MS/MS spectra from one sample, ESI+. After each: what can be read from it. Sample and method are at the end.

{"spectrum": "F1", "parentMz": 718.3120, "chargeState": "1+", "peak_list": [[86.060, 5, "C4H8NO+"], [92.883, 1], [149.005, 1, "C2H6NaO6+"], [189.087, 17, "C7H13N2O4+"], [190.090, 4], [319.139, 1], [323.133, 2], [394.170, 1], [461.218, 1], [462.193, 1], [493.205, 2], [544.250, 6], [564.242, 1], [590.254, 3], [647.278, 18], [694.381, 1], [718.313, 100, "precursor"]]}
ID: Tentative composition C29H45N9NaO11+. Another ion of the same compound would help confirm this. Estimated probability 0.73. Retention 39 s.

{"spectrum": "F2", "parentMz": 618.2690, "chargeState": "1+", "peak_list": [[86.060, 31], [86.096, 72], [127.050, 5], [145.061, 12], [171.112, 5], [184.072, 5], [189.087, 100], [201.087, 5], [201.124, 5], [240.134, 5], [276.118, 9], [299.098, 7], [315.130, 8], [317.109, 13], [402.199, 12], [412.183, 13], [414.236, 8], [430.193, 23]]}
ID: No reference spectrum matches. Tentative formulas, best first: C29H41N5O8P+ (96% of fragment height). Fragments with one fitting formula: 171.112 C8H15N2O2+, 145.061 C5H9N2O3+, 86.096 C5H12N+, 86.060 C4H8NO+. Retention 32 s.

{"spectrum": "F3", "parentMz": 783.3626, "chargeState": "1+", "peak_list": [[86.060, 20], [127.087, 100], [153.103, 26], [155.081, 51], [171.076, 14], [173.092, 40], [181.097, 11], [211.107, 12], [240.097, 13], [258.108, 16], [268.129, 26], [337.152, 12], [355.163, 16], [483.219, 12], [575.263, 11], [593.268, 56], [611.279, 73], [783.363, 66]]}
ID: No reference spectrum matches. No formula scored well. Fragments with one fitting formula: 173.092 C7H13N2O3+, 171.076 C7H11N2O3+, 155.081 C7H11N2O2+, 153.103 C8H13N2O+, 127.087 C6H11N2O+, 86.060 C4H8NO+. Retention 35 s.

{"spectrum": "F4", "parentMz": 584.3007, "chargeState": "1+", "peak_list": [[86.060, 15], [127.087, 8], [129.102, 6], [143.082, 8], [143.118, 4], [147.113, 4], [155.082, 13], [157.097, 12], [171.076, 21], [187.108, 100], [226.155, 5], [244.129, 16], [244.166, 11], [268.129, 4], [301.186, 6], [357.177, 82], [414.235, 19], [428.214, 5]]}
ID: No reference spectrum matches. No formula scored well. Fragments with one fitting formula: 171.076 C7H11N2O3+, 157.097 C7H13N2O2+, 155.082 C7H11N2O2+, 143.082 C6H11N2O2+, 129.102 C6H13N2O+, 127.087 C6H11N2O+, 86.060 C4H8NO+. Retention 45 s.

{"spectrum": "F5", "parentMz": 779.4169, "chargeState": "1+", "peak_list": [[115.087, 7, "C5H11N2O+"], [127.087, 17, "C6H11N2O+"], [140.082, 2, "C6H10N3O+"], [141.102, 5, "C7H13N2O+"], [153.102, 4, "C8H13N2O+"], [155.082, 12, "C7H11N2O2+"], [175.119, 3, "C6H15N4O2+"], [208.108, 6, "C10H14N3O2+"], [212.104, 3, "C9H14N3O3+"], [212.140, 5, "C10H18N3O2+"], [226.119, 9, "C10H16N3O3+"], [238.119, 4, "C11H16N3O3+"], [255.146, 8, "C11H19N4O3+"], [283.140, 5, "C12H19N4O4+"], [309.156, 4, "C14H21N4O4+"], [312.167, 6, "C13H22N5O4+"], [762.390, 3, "C33H52N11O10+"], [779.416, 100, "precursor"]]}
ID: Tentative composition C33H55N12O10+. Estimated probability 0.50. Retention 38 s.
Possible structures for C33H54N12O10 [M+H]+ (probability): CC(NC(=O)C1CCCN1C(=O)CN)C(=O)NCC(=O)N1CCCC1C(=O)NC(C)C(=O)NCC(=O)N1CCCC1C(=O)NC(CCCN=C(N)N)C(=O)O (in silico): 10%; not listed: 90%

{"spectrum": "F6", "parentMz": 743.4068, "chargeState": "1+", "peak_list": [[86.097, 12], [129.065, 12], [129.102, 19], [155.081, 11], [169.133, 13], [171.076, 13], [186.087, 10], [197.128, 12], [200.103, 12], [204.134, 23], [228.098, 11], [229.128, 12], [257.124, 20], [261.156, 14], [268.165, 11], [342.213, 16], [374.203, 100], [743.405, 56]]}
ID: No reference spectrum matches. No formula scored well. Fragments with one fitting formula: 171.076 C7H11N2O3+, 169.133 C9H17N2O+, 155.081 C7H11N2O2+, 129.102 C6H13N2O+, 86.097 C5H12N+. Retention 38 s.

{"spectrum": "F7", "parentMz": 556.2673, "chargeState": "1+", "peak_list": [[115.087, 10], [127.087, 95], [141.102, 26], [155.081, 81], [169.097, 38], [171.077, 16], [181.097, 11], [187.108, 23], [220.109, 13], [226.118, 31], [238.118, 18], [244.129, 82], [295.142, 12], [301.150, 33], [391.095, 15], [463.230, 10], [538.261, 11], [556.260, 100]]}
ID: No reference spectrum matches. No formula scored well. Fragments with one fitting formula: 171.077 C7H11N2O3+, 169.097 C8H13N2O2+, 155.081 C7H11N2O2+, 141.102 C7H13N2O+, 127.087 C6H11N2O+, 115.087 C5H11N2O+. Retention 33 s.

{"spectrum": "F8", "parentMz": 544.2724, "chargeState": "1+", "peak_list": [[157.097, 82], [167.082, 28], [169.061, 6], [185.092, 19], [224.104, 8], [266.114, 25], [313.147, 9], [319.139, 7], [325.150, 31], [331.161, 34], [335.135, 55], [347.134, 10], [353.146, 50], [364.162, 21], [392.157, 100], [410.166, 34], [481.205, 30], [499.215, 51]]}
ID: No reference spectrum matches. No formula scored well. Precursor loses C2H7N to 499.215. Fragments with one fitting formula: 169.061 C7H9N2O3+, 167.082 C8H11N2O2+, 157.097 C7H13N2O2+. Retention 44 s.

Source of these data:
Instrument: Q Exactive
Preparation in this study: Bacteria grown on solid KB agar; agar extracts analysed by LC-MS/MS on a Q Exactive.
Run type: medium control
Medium: KB agar
Study: Pseud Bac interaction
MassIVE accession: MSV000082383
